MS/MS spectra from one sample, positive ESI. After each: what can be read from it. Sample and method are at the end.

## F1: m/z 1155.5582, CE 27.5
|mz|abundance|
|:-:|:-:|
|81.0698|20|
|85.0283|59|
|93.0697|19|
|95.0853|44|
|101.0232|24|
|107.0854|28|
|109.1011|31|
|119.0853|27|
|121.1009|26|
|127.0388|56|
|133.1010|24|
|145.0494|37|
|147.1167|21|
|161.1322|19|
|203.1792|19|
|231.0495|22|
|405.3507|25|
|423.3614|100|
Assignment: Low-mass fragments fit 161.1322 C12H17+, 147.1167 C11H15+, 145.0494 C6H9O4+, 133.1010 C10H13+, 127.0388 C6H7O3+, 121.1009 C9H13+, 119.0853 C9H11+, 109.1011 C8H13+, 107.0854 C8H11+, 101.0232 C4H5O3+, 95.0853 C7H11+, 93.0697 C7H9+, 85.0283 C4H5O2+, 81.0698 C6H9+. Formula: undetermined. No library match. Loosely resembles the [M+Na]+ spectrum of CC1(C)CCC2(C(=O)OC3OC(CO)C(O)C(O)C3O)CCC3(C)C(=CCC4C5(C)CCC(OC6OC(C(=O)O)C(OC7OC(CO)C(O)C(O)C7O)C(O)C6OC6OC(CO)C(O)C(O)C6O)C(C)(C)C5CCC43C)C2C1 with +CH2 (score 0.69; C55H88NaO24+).

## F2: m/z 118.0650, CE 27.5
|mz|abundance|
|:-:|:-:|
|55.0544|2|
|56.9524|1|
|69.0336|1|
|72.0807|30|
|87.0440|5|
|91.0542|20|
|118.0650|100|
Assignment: Ion formula C8H8N+; adduct and structure open.

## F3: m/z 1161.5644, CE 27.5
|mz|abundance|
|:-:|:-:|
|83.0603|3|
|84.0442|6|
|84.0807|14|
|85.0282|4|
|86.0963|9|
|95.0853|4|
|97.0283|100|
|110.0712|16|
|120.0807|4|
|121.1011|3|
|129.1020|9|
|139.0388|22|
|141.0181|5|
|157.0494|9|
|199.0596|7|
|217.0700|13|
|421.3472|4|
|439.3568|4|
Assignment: Low-mass fragments fit 157.0494 C7H9O4+, 141.0181 C6H5O4+, 139.0388 C7H7O3+, 129.1020 C6H13N2O+, 110.0712 C5H8N3+, 97.0283 C5H5O2+, 86.0963 C5H12N+, 84.0807 C5H10N+, 84.0442 C4H6NO+. Formula: undetermined. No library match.

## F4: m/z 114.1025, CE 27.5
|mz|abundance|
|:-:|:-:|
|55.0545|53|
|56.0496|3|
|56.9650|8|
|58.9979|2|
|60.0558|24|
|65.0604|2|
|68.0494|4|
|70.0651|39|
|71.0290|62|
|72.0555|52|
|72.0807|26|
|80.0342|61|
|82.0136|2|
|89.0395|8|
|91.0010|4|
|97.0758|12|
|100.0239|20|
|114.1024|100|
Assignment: Likely formula C5H11N3 ([M+H]+, ion C5H12N3+). (p = 0.88).
Ranked candidates for C5H11N3 [M+H]+: 2-but-3-enylguanidine, C=CCCN=C(N)N: 42%; other: 58%
Peaks: 55.0545: C4H7+; 56.0496: C3H6N+; 68.0494: C4H6N+; 70.0651: C4H8N+; 72.0807: C4H10N+; 97.0758: C5H9N2+; 114.1024: precursor

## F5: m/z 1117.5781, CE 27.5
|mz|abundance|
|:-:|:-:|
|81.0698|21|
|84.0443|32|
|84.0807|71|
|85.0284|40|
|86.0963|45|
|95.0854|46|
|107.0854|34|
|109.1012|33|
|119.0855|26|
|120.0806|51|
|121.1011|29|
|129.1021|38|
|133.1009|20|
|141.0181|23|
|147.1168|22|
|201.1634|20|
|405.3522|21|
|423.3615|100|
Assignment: Low-mass fragments fit 147.1168 C11H15+, 141.0181 C6H5O4+, 133.1009 C10H13+, 129.1021 C6H13N2O+, 121.1011 C9H13+, 120.0806 C8H10N+, 119.0855 C9H11+, 109.1012 C8H13+, 107.0854 C8H11+, 95.0854 C7H11+, 86.0963 C5H12N+, 85.0284 C4H5O2+, 84.0807 C5H10N+, 84.0443 C4H6NO+, 81.0698 C6H9+. Formula: undetermined. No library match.

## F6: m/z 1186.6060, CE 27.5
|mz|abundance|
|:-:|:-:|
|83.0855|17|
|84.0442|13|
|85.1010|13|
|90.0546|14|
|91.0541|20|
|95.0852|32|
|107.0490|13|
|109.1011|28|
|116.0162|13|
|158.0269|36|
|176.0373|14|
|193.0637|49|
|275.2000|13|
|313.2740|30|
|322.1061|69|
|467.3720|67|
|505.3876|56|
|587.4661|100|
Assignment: Low-mass fragments fit 109.1011 C8H13+, 107.0490 C7H7O+, 95.0852 C7H11+, 91.0541 C7H7+, 90.0546 C3H8NO2+, 85.1010 C6H13+, 84.0442 C4H6NO+, 83.0855 C6H11+. Formula: undetermined. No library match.

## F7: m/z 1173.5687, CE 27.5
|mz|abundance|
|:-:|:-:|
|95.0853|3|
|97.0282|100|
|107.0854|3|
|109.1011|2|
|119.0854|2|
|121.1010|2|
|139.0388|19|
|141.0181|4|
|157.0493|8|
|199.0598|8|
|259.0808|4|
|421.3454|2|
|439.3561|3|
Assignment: Ion formula probably C57H89O25+. Class: Prenol lipids. (p = 0.83).
Ranked candidates for C57H88O25 [M+H]+: assamsaponins A, CC=C(C)C(=O)OC1CC(C)(C)CC2C3=CCC4C5(C)CCC(OC6OC(C(=O)O)C(O)C(OC7OCC(O)C(O)C7OC7OCC(O)C(O)C7O)C6OC6OC(CO)C(O)C(O)C6O)C(C)(C=O)C5CCC4(C)C3(C)CC(O)C12CO: 14%; Soyasaponin Ag, CC(=O)OC1COC(OC2C(O)COC(OC3C(O)C(C)(C)CC4C5=CCC6C7(C)CCC(OC8OC(C(=O)O)C(O)C(O)C8OC8OCC(O)C(O)C8O)C(C)(CO)C7CCC6(C)C5(C)CCC43C)C2O)C(OC(C)=O)C1OC(C)=O: 4%; Yiyeliangwanoside I, CC(=O)OC1COC(OC2CCC3(C)C(CCC4(C)C3CC=C3C5CC(C)(C(=O)O)CCC5(C(=O)OC5OC(CO)C(O)C(OC6OC(C)C(O)C(O)C6O)C5OC5OC(CO)C(O)C(O)C5O)CCC34C)C2(C)C)C(O)C1OC(C)=O: 4%; Yiyeliangwanoside III, CC(=O)OC1COC(OC2CCC3(C)C(CCC4(C)C3CC=C3C5CC(C)(C(=O)O)CCC5(C(=O)OC5OC(CO)C(O)C(OC6OC(C)C(O)C(O)C6O)C5OC5OC(CO)C(O)C(O)C5O)CCC34C)C2(C)C)C(OC(C)=O)C1O: 3%; other: 75%
Peaks: 97.0282: C5H5O2+; 139.0388: C7H7O3+; 157.0493: C7H9O4+; 199.0598: C9H11O5+; 259.0808: C11H15O7+

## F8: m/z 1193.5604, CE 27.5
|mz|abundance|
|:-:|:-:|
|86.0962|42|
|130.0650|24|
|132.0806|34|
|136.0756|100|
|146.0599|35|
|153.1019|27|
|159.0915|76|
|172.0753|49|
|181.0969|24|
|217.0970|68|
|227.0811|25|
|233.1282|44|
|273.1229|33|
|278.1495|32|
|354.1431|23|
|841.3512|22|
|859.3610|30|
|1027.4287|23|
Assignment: Low-mass fragments fit 159.0915 C10H11N2+, 153.1019 C8H13N2O+, 136.0756 C8H10NO+, 132.0806 C9H10N+, 130.0650 C9H8N+, 86.0962 C5H12N+. Formula: undetermined. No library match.

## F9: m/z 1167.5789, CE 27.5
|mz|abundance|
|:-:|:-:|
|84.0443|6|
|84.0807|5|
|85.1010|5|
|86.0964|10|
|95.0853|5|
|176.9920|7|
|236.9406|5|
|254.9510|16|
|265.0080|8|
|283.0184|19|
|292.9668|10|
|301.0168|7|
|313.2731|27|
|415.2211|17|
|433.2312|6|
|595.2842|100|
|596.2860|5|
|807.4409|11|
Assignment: Low-mass fragments fit 86.0964 C5H12N+, 84.0807 C5H10N+, 84.0443 C4H6NO+. Formula: undetermined. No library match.

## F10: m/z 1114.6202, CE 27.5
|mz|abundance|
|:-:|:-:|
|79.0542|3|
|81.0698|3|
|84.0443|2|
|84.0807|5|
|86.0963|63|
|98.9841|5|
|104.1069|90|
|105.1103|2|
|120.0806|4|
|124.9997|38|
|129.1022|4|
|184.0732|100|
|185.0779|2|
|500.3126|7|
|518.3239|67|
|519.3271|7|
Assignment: Low-mass fragments fit 104.1069 C5H14NO+, 86.0963 C5H12N+, 84.0807 C5H10N+. Formula: undetermined. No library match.

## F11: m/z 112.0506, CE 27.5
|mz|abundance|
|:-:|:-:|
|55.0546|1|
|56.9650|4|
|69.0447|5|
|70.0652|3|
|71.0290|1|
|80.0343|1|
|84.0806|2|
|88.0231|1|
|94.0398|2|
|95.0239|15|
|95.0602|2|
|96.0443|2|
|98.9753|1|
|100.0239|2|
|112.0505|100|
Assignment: [M+H]+ of C4H5N3O; best candidate, uncertain: Cytosine, N=c1ccnc(O)[nH]1. This spectrum alone may not be enough to confirm it. (p = 0.51).
Ranked candidates for C4H5N3O [M+H]+: Cytosine, N=c1ccnc(O)[nH]1: 51%; other: 49%
Peaks: 69.0447: C3H5N2+; 94.0398: C4H4N3+; 95.0239: C4H3N2O+; 112.0505: precursor

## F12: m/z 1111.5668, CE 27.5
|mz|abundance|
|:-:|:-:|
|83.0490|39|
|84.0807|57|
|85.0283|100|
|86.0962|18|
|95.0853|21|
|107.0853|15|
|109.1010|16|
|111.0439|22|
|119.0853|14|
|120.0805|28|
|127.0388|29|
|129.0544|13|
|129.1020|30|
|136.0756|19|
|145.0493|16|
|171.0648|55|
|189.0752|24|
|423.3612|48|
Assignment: Low-mass fragments fit 145.0493 C6H9O4+, 136.0756 C8H10NO+, 129.1020 C6H13N2O+, 129.0544 C6H9O3+, 127.0388 C6H7O3+, 120.0805 C8H10N+, 119.0853 C9H11+, 111.0439 C6H7O2+, 109.1010 C8H13+, 107.0853 C8H11+, 95.0853 C7H11+, 86.0962 C5H12N+, 85.0283 C4H5O2+, 84.0807 C5H10N+, 83.0490 C5H7O+. Formula: undetermined. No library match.

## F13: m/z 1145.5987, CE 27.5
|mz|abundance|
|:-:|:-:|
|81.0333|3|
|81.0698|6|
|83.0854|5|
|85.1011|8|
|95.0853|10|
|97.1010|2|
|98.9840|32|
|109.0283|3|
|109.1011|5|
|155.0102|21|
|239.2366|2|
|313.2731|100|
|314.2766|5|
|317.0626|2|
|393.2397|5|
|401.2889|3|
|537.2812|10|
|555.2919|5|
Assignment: Ion formula probably C59H89N2O20+. (p = 0.56).
Ranked candidates for C59H88N2O20 [M+H]+: efrotomycin, CC=CC=CC1OC(O)(C(CC)C(=O)NCC=CC=C(C)C(OC)C(C)C2OC(C=CC=CC=C(C)C(=O)c3c(O)ccn(C)c3=O)C(O)C2O)C(O)C(OC2OC(C)C(OC3OC(C)C(OC)C(O)C3OC)C(OC)C2O)C1(C)C: 47%; other: 53%
Peaks: 81.0698: C6H9+; 83.0854: C6H11+; 85.1011: C6H13+; 95.0853: C7H11+; 109.1011: C8H13+; 313.2731: C19H37O3+

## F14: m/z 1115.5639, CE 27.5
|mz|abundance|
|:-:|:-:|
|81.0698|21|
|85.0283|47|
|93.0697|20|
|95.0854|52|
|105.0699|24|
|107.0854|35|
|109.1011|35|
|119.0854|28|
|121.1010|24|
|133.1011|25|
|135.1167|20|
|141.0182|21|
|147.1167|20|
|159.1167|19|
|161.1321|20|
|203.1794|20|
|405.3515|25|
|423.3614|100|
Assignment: Low-mass fragments fit 161.1321 C12H17+, 159.1167 C12H15+, 147.1167 C11H15+, 141.0182 C6H5O4+, 135.1167 C10H15+, 133.1011 C10H13+, 121.1010 C9H13+, 119.0854 C9H11+, 109.1011 C8H13+, 107.0854 C8H11+, 105.0699 C8H9+, 95.0854 C7H11+, 93.0697 C7H9+, 85.0283 C4H5O2+, 81.0698 C6H9+. Formula: undetermined. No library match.

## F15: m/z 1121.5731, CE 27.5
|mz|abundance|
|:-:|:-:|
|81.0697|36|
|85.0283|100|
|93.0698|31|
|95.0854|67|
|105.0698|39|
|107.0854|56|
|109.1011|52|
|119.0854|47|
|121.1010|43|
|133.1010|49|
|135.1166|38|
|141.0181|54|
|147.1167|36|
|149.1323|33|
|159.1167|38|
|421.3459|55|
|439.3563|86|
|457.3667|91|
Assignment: [M+H]+ of C54H88O24; a weak lead is CC1OC(OC2C(OC3C(OC4CCC5(C)C(CCC6(C)C5CC=C5C7CC(C)(C)C(O)C(OC8OC(CO)C(O)C(O)C8O)C7(C)CCC56C)C4(C)CO)OC(C(=O)O)C(O)C3O)OC(CO)C(O)C2O)C(O)C(O)C1O or something close to it. Class: Prenol lipids. (p = 0.52).
Peaks: 81.0697: C6H9+; 85.0283: C4H5O2+; 93.0698: C7H9+; 95.0854: C7H11+; 105.0698: C8H9+; 107.0854: C8H11+; 109.1011: C8H13+; 119.0854: C9H11+; 121.1010: C9H13+; 133.1010: C10H13+; 135.1166: C10H15+; 141.0181: C6H5O4+; 147.1167: C11H15+; 149.1323: C11H17+; 159.1167: C12H15+; 421.3459: C30H45O+; 439.3563: C30H47O2+; 457.3667: C30H49O3+

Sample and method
Organism listed for the study: Glycine max
Instrument: Q Exactive
Title: Reference metabolome of Glycine max, several tissues, redundant spectra removed
